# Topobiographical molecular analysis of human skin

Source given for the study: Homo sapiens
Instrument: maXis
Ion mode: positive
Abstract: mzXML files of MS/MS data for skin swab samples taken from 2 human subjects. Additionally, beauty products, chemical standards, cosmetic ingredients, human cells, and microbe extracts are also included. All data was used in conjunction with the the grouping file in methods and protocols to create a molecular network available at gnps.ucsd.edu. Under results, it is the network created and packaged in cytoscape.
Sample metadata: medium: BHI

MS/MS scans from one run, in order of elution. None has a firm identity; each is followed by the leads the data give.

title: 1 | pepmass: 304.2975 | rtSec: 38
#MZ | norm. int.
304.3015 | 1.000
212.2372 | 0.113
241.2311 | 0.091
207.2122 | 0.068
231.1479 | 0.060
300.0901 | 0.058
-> Best ion formula, uncertain: C21H38N+.

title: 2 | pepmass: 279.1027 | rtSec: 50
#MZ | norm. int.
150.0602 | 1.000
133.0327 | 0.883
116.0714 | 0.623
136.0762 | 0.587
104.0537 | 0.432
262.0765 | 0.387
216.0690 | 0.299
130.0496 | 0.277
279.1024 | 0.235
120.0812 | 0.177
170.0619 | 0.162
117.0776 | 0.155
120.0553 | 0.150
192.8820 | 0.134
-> Best ion formula, uncertain: C10H19N2O5S+. Likely class: Carboxylic acids and derivatives.

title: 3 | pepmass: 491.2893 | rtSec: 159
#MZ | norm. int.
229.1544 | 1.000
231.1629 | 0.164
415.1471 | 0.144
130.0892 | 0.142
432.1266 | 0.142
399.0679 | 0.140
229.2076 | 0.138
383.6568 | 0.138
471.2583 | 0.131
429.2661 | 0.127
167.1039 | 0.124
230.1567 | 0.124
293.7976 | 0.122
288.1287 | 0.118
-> Best ion formula, uncertain: C25H39N4O6+. This scan alone may not settle the call.

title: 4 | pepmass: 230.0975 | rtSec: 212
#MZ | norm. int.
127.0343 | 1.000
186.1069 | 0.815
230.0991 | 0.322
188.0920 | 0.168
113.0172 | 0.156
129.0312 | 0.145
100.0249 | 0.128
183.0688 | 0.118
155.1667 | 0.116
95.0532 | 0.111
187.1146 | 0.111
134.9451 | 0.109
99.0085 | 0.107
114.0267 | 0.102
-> Best ion formula, uncertain: C9H16N3O2S+. Much of the strong signal is not assigned to this ion.

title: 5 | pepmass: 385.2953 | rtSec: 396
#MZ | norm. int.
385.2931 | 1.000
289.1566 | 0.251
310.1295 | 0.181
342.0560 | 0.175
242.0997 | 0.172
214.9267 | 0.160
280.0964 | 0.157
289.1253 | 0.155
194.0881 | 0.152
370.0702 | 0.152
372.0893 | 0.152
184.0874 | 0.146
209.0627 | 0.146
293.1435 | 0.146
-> Best ion formula, uncertain: C20H42NaO5+. This ion alone may not settle the call. Much of the strong signal is not assigned to this ion.

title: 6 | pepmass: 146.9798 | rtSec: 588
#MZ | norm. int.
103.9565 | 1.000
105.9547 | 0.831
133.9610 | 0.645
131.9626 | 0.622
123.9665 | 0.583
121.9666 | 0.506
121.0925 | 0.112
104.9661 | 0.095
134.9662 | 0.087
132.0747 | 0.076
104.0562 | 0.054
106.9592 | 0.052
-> Reads as inorganic or metal-containing ion.
